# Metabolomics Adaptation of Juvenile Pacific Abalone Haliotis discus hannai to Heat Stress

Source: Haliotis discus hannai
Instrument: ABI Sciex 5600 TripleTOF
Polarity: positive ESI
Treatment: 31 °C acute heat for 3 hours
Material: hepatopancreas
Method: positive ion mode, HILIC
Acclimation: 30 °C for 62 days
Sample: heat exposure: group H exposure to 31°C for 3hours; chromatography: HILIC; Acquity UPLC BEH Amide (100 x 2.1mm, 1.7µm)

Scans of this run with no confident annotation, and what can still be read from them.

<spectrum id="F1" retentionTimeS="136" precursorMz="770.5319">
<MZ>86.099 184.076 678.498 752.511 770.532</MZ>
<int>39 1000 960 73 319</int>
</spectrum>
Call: Likely the lipid PC 34:4;O (C42H76NO9P, [M+H]+).

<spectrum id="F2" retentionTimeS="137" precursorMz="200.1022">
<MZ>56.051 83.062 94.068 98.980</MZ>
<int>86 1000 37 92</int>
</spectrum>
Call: Ion formula probably C8H14N3O3+.
Assigned peaks: m/z 56.051 C3H6N+ | m/z 83.062 C4H7N2+

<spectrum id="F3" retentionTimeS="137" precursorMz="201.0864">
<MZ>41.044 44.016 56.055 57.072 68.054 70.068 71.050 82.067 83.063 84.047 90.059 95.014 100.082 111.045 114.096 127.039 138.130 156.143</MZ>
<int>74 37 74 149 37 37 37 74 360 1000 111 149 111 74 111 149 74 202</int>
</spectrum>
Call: Ion formula probably C8H13N2O4+. Much of the strong signal is not assigned to this ion.
